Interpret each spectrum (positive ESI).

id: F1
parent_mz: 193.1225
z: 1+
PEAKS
79.0546 | 11 <C6H7+>
81.0702 | 10 <C6H9+>
83.0495 | 16 <C5H7O+>
91.0544 | 29 <C7H7+>
93.0701 | 17 <C7H9+>
105.0701 | 35 <C8H9+>
107.0493 | 9 <C7H7O+>
107.0857 | 10 <C8H11+>
109.0650 | 23 <C7H9O+>
111.0443 | 20 <C6H7O2+>
117.0701 | 14 <C9H9+>
119.0494 | 9 <C8H7O+>
119.0857 | 24 <C9H11+>
131.0857 | 13 <C10H11+>
133.0651 | 42 <C9H9O+>
133.1014 | 100 <C10H13+>
135.0806 | 34 <C9H11O+>
146.0604 | 10
147.0445 | 13
147.0807 | 15 <C10H11O+>
147.0920 | 27
147.1171 | 33 <C11H15+>
151.0394 | 76
151.0756 | 10 <C9H11O2+>
151.1120 | 17 <C10H15O+>
157.1015 | 16 <C12H13+>
175.1121 | 30 <C12H15O+>
193.1228 | 30 <C12H17O2+ precursor>
END
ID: Likely Jasmonic acid, CCC=CCC1C(=O)CCC1CC(=O)O or a close isomer (C12H18O3, [M+H-H2O]+). Estimated probability 0.77. Observed at 154 s.
Candidates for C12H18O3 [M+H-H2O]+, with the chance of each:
  Jasmonic acid, CCC=CCC1C(=O)CCC1CC(=O)O: 0.44
  something else: 0.56

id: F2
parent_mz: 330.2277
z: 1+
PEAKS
60.0813 | 19 <C3H10N+>
67.0547 | 25 <C5H7+>
81.0701 | 7 <C6H9+>
83.0858 | 4
85.0286 | 29 <C4H5O2+>
105.0700 | 3
107.0492 | 6 <C7H7O+>
107.0856 | 4
109.1014 | 100 <C8H13+>
110.1047 | 3
121.0649 | 4
123.1170 | 5 <C9H15+>
127.1119 | 61 <C8H15O+>
133.1012 | 4
144.1021 | 6 <C7H14NO2+>
145.0499 | 3
151.0756 | 11 <C9H11O2+>
159.0808 | 3
169.1227 | 3
171.1172 | 5 <C13H15+>
175.1117 | 3
177.0912 | 4 <C11H13O2+>
203.1069 | 4
217.1227 | 4 <C14H17O2+>
271.1538 | 8 <C14H23O5+>
271.2041 | 3
311.1650 | 5
330.2277 | 98 <C17H32NO5+ precursor>
END
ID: Ion C17H32NO5+, likely [M+H]+ of C17H31NO5; structure open. Estimated probability 0.87. Observed at 187 s.

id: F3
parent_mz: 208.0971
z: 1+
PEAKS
76.0397 | 17 <C2H6NO2+>
84.9599 | 4
90.0551 | 4 <C3H8NO2+>
91.0544 | 7 <C7H7+>
93.0700 | 2
105.0701 | 35 <C8H9+>
107.0857 | 3
119.0857 | 3
120.0810 | 9 <C8H10N+>
121.1014 | 2
131.0493 | 3
132.0444 | 3
133.0650 | 4
147.0807 | 5 <C10H11O+>
147.1171 | 3
148.0759 | 100 <C9H10NO+>
149.0601 | 8 <C9H9O2+>
149.0793 | 4
149.0964 | 3
161.0964 | 3
162.0908 | 5 <C10H12NO+>
166.0865 | 2
167.0705 | 3
181.1342 | 2
189.0913 | 3
190.0501 | 11
190.0857 | 4
208.0960 | 4 <C11H14NO3+ precursor>
END
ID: Tentative composition C11H14NO3+. This scan alone may not settle the call. Estimated probability 0.88. Observed at 143 s.

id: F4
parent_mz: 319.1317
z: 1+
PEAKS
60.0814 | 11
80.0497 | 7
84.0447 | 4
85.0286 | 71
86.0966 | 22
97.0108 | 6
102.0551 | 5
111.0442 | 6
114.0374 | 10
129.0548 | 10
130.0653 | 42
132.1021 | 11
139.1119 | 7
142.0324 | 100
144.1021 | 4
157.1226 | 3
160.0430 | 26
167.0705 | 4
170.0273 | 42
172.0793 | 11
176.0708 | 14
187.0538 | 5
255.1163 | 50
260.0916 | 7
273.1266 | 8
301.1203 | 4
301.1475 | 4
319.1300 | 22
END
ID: Neutral losses: CH2O2 + H2O to 255.1163. Small ions: 130.0653 C9H8N+, 102.0551 C4H8NO2+, 86.0966 C5H12N+, 85.0286 C4H5O2+, 80.0497 C5H6N+, 60.0814 C3H10N+. Ranked ion formulas (unconfirmed): C13H23N2O5S+, score 0.46. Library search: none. Observed at 139 s.

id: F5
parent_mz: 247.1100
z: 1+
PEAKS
81.0702 | 4 <C6H9+>
84.0447 | 49 <C4H6NO+>
91.0544 | 100 <C7H7+>
129.0660 | 71 <C5H9N2O2+>
130.0507 | 8 <C5H8NO3+>
130.0652 | 31 <C9H8N+>
132.0809 | 8 <C9H10N+>
136.0760 | 40 <C8H10NO+>
143.0606 | 12 <C9H7N2+>
145.0760 | 6 <C9H9N2+>
146.0603 | 19 <C9H8NO+>
147.1171 | 4 <C11H15+>
159.0921 | 73 <C10H11N2+>
160.0764 | 4 <C10H10NO+>
170.0604 | 13 <C11H8NO+>
171.0634 | 10
173.0963 | 5 <C12H13O+>
187.0872 | 11 <C11H11N2O+>
187.1116 | 6
188.0352 | 8 <C10H6NO3+>
188.0709 | 81 <C11H10NO2+>
201.1027 | 53 <C12H13N2O+>
201.1272 | 5
202.0865 | 7 <C12H12NO2+>
205.0979 | 13 <C11H13N2O2+>
229.0975 | 7 <C13H13N2O2+>
229.1227 | 6
247.1084 | 6 <C13H15N2O3+ precursor>
END
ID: Tentatively N-Acetyltryptophan, CC(=O)NC(Cc1c[nH]c2ccccc12)C(=O)O or a related isomer (C13H14N2O3, [M+H]+). Estimated probability 0.59. Observed at 149 s.

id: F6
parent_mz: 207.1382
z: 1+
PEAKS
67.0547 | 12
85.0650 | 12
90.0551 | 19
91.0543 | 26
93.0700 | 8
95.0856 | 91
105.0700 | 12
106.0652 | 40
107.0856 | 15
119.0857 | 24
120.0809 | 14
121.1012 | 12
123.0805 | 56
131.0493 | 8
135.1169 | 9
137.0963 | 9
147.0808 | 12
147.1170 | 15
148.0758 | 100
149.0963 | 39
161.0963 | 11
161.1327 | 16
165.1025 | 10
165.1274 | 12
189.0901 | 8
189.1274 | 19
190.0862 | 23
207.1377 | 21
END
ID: Neutral losses: H2O to 189.1274, C2H2O to 165.1274, CH2O2 to 161.1327, C2H4O2 to 147.1170. Small ions: 161.1327 C12H17+, 147.1170 C11H15+, 135.1169 C10H15+, 121.1012 C9H13+, 119.0857 C9H11+, 107.0856 C8H11+, 105.0700 C8H9+, 95.0856 C7H11+, 93.0700 C7H9+, 91.0543 C7H7+, 67.0547 C5H7+. Formula: undetermined. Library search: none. Observed at 133 s.

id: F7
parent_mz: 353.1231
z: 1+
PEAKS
85.0287 | 11 <C4H5O2+>
100.0758 | 9
131.0857 | 17 <C10H11+>
145.0651 | 6 <C10H9O+>
147.0807 | 8 <C10H11O+>
159.0808 | 28 <C11H11O+>
167.0707 | 8 <C9H11O3+>
175.0757 | 29 <C11H11O2+>
177.0910 | 10 <C11H13O2+>
177.1033 | 6
187.0756 | 51 <C12H11O2+>
189.0910 | 9 <C12H13O2+>
192.0784 | 37 <C11H12O3+•>
201.0910 | 6 <C13H13O2+>
204.0785 | 27 <C12H12O3+•>
205.0863 | 49 <C12H13O3+>
207.1020 | 100 <C12H15O3+>
211.1450 | 7
213.0913 | 5 <C14H13O2+>
219.1020 | 31 <C13H15O3+>
221.1173 | 15 <C13H17O3+>
229.0863 | 9 <C14H13O3+>
231.1017 | 5 <C14H15O3+>
247.0968 | 17 <C14H15O4+>
260.1042 | 6
271.0965 | 5 <C16H15O4+>
289.1070 | 8 <C16H17O5+>
317.1026 | 6 <C17H17O6+>
END
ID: Tentative composition C17H21O8+. Estimated probability 0.80. Observed at 180 s.

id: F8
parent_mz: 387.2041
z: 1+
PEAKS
81.0702 | 12 <C6H9+>
85.0286 | 12 <C4H5O2+>
93.0701 | 8 <C7H9+>
95.0857 | 17 <C7H11+>
99.0804 | 4
105.0700 | 15 <C8H9+>
107.0857 | 11 <C8H11+>
109.1013 | 9 <C8H13+>
113.0234 | 4 <C5H5O3+>
119.0857 | 61 <C9H11+>
121.1013 | 6 <C9H13+>
123.1170 | 7 <C9H15+>
131.0341 | 4 <C5H7O4+>
133.1013 | 45 <C10H13+>
135.1169 | 35 <C10H15+>
137.0963 | 6 <C9H13O+>
141.0184 | 13 <C6H5O4+>
147.1170 | 7 <C11H15+>
149.1326 | 4
163.1484 | 12 <C12H19+>
175.1484 | 100 <C13H19+>
176.1516 | 6
193.0865 | 5 <C11H13O3+>
193.1589 | 29 <C13H21O+>
195.1017 | 13 <C11H15O3+>
211.1447 | 4
211.1686 | 9 <C13H23O2+>
211.1824 | 7
END
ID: Ion C19H31O8+, likely [M+H]+ of C19H30O8; structure open. Estimated probability 0.80. Observed at 133 s.

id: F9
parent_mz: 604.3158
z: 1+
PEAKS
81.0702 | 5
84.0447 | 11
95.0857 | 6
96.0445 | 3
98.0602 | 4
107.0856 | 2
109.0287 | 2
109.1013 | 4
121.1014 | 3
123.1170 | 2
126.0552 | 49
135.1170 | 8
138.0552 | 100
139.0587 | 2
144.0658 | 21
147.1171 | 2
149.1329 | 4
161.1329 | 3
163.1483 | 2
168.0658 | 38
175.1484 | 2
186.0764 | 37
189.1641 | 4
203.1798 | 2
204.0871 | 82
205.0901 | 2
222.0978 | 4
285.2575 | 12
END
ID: Small ions: 144.0658 C6H10NO3+, 135.1170 C10H15+, 95.0857 C7H11+, 84.0447 C4H6NO+, 81.0702 C6H9+. Ranked ion formulas (unconfirmed): C29H50NO10S+, score 0.45. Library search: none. Observed at 197 s.

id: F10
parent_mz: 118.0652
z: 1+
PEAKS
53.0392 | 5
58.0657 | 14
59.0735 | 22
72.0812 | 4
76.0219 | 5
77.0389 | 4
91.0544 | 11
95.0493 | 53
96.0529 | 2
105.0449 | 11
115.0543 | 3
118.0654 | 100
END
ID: The ion is C8H8N+. Observed at 182 s.

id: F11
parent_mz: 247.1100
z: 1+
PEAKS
56.0500 | 3
67.0547 | 3
71.0496 | 3
81.0701 | 4
83.0606 | 5 <C4H7N2+>
84.0446 | 51 <C4H6NO+>
85.0286 | 3
86.0966 | 13
87.0442 | 6 <C4H7O2+>
91.0544 | 100 <C7H7+>
95.0857 | 3
101.0710 | 4
102.0551 | 5 <C4H8NO2+>
114.0551 | 6 <C5H8NO2+>
115.0392 | 3
120.0809 | 6 <C8H10N+>
125.0963 | 3
129.0659 | 71 <C5H9N2O2+>
130.0500 | 9 <C5H8NO3+>
132.1020 | 4
133.1011 | 8 <C10H13+>
136.0759 | 43 <C8H10NO+>
147.1170 | 4 <C11H15+>
182.1177 | 9
193.1231 | 3
200.1283 | 3
202.0862 | 7 <C12H12NO2+>
247.1069 | 5 <C13H15N2O3+ precursor>
END
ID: Ion C13H15N2O3+, likely [M+H]+ of C13H14N2O3; structure open. Estimated probability 0.81. Observed at 136 s.

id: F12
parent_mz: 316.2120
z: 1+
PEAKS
60.0814 | 18 <C3H10N+>
67.0547 | 4 <C5H7+>
69.0704 | 4
72.0812 | 2
85.0287 | 20 <C4H5O2+>
86.0604 | 2
86.0967 | 8 <C5H12N+>
93.0700 | 2
95.0857 | 97 <C7H11+>
96.0890 | 4
109.1015 | 2
113.0963 | 98 <C7H13O+>
114.0996 | 3
123.0807 | 5 <C8H11O+>
131.0492 | 3
133.0650 | 2
137.0965 | 2
144.1023 | 5 <C7H14NO2+>
145.0499 | 4 <C6H9O4+>
153.0914 | 3
155.1070 | 6 <C9H15O2+>
157.1339 | 2
173.1178 | 4
185.1290 | 2
253.1432 | 2
257.1387 | 11 <C13H21O5+>
298.1574 | 2
316.2121 | 100 <C16H30NO5+ precursor>
END
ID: Ion C16H30NO5+, likely [M+H]+ of C16H29NO5; structure open. Estimated probability 0.89. Observed at 157 s.

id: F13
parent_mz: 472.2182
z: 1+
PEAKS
127.0755 | 3
153.0912 | 2
165.0913 | 100 <C10H13O2+>
166.0946 | 4
243.1381 | 1
261.1486 | 12 <C16H21O3+>
279.1589 | 15 <C16H23O4+>
END
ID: Likely alpha-CEHC glucuronide, Cc1c(C)c2c(c(C)c1OC1OC(C(=O)O)C(O)C(O)C1O)CCC(C)(CCC(=O)O)O2 or a close isomer (C22H30O10, [M+NH4]+). Class: Organooxygen compounds. Estimated probability 0.86. Observed at 198 s.
Candidates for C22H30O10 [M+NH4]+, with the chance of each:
  alpha-CEHC glucuronide, Cc1c(C)c2c(c(C)c1OC1OC(C(=O)O)C(O)C(O)C1O)CCC(C)(CCC(=O)O)O2: 0.36
  something else: 0.64

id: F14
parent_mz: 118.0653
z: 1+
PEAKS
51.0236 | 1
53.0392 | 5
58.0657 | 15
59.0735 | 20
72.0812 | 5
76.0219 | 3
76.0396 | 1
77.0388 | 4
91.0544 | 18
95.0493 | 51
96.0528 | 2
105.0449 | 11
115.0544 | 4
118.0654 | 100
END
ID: The ion is C8H8N+. Observed at 150 s.

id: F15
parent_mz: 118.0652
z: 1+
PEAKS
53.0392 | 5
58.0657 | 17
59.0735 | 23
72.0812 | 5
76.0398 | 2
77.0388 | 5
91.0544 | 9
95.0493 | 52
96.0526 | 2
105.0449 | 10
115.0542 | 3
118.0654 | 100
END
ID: The ion is C8H8N+. Observed at 161 s.

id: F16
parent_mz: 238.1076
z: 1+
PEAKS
81.0701 | 4
91.0543 | 3
93.0701 | 3
95.0857 | 2
105.0702 | 3
107.0857 | 3
109.0649 | 3
117.0700 | 3
119.0858 | 4
120.0810 | 100 <C8H10N+>
121.0650 | 3
121.0841 | 4
134.0965 | 9 <C9H12N+>
135.0806 | 4
144.0810 | 23 <C10H10N+>
159.1173 | 2
163.0392 | 9 <C9H7O3+>
163.0755 | 3
166.0863 | 9 <C9H12NO2+>
191.1187 | 11
192.1021 | 35 <C11H14NO2+>
193.0859 | 5 <C11H13O3+>
193.1030 | 3
195.0419 | 4
197.1290 | 3
219.1161 | 5
220.0970 | 4
238.1048 | 4
END
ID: Tentatively N-lactoyl-phenylalanine, CC(O)C(=O)NC(Cc1ccccc1)C(=O)O or a related isomer (C12H15NO4, [M+H]+). Class: Carboxylic acids and derivatives. Estimated probability 0.55. Observed at 138 s.
Candidates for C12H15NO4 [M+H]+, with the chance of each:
  N-lactoyl-phenylalanine, CC(O)C(=O)NC(Cc1ccccc1)C(=O)O: 0.29
  3-hydroxypropionyl phenylalanine, O=C(CCO)NC(Cc1ccccc1)C(=O)O: 0.04
  something else: 0.67

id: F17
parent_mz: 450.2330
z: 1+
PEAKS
81.0338 | 13 <C5H5O+>
81.0702 | 11 <C6H9+>
85.0287 | 94 <C4H5O2+>
95.0857 | 10 <C7H11+>
97.0650 | 17 <C6H9O+>
109.0650 | 12 <C7H9O+>
119.0858 | 16 <C9H11+>
122.0272 | 36
125.0963 | 22 <C8H13O+>
133.1014 | 12 <C10H13+>
145.1015 | 13 <C11H13+>
147.1171 | 18 <C11H15+>
159.1171 | 13 <C12H15+>
161.1329 | 15 <C12H17+>
175.1485 | 13 <C13H19+>
187.1120 | 11 <C13H15O+>
203.1435 | 28 <C14H19O+>
221.1541 | 32 <C14H21O2+>
227.1280 | 31 <C12H19O4+>
239.1644 | 17 <C14H23O3+>
255.2110 | 41 <C19H27+>
256.2144 | 16
269.1901 | 12 <C19H25O+>
293.1899 | 16
311.2002 | 27
329.2114 | 100
433.2050 | 17 <C20H33O10+>
450.2347 | 26 <C20H36NO10+ precursor>
END
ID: Tentative composition C20H36NO10+. This scan alone may not settle the call. Estimated probability 0.69. Observed at 172 s.

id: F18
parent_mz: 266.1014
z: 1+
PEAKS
73.0288 | 3
83.0606 | 3
84.0446 | 17 <C4H6NO+>
91.0543 | 14 <C7H7+>
101.0234 | 18 <C4H5O3+>
101.0710 | 2
102.0551 | 2
103.0543 | 3
120.0809 | 100 <C8H10N+>
121.0843 | 4
129.0659 | 9
130.0500 | 78 <C5H8NO3+>
131.0527 | 6
136.0759 | 11 <C8H10NO+>
137.0600 | 3
147.0765 | 8
148.0607 | 2
149.0600 | 3
166.0865 | 19 <C9H12NO2+>
174.0916 | 2
184.0759 | 3
191.0704 | 3
202.0864 | 29 <C12H12NO2+>
203.0901 | 2
220.0971 | 8 <C12H14NO3+>
230.0815 | 3
248.0917 | 7 <C13H14NO4+>
266.1020 | 2 <C13H16NO5+ precursor>
END
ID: Tentatively N-succinyl-phenylalanine, O=C(O)CCC(=O)NC(Cc1ccccc1)C(=O)O (C13H15NO5, [M+H]+). Class: Carboxylic acids and derivatives. Estimated probability 0.69. Observed at 138 s.
Candidates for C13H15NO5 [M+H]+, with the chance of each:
  N-succinyl-phenylalanine, O=C(O)CCC(=O)NC(Cc1ccccc1)C(=O)O: 0.69
  something else: 0.31

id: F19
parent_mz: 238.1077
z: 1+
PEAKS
67.0547 | 3
81.0702 | 4 <C6H9+>
93.0701 | 4
95.0857 | 5 <C7H11+>
105.0700 | 2
107.0856 | 3
109.1014 | 7 <C8H13+>
119.0857 | 3
120.0810 | 100 <C8H10N+>
121.0649 | 3
121.0843 | 3
131.0857 | 3
133.1014 | 3
134.0966 | 6 <C9H12N+>
135.0807 | 3
137.0601 | 3
145.1015 | 3
150.0917 | 9 <C9H12NO+>
163.0394 | 3
164.0707 | 2
166.0868 | 9 <C9H12NO2+>
170.1178 | 3
179.0706 | 7 <C10H11O3+>
179.1068 | 9 <C11H15O2+>
192.1020 | 39 <C11H14NO2+>
219.1122 | 5
220.0970 | 13 <C12H14NO3+>
238.1060 | 9 <C12H16NO4+ precursor>
END
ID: Ion C12H16NO4+, likely [M+H]+ of C12H15NO4; structure open. Class: Carboxylic acids and derivatives. Estimated probability 0.96. Observed at 148 s.
Candidates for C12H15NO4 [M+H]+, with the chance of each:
  N-lactoyl-phenylalanine, CC(O)C(=O)NC(Cc1ccccc1)C(=O)O: 0.21
  something else: 0.79

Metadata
Species: Homo sapiens
MS platform: Q Exactive
Preparation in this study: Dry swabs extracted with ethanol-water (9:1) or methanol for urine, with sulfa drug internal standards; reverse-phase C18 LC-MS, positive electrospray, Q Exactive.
Sample: material: urine; method: C18 positive ESI, Q Exactive; clinical group: healthy; extract: methanol
Dataset: Amerindians UrbanizationGradient
MassIVE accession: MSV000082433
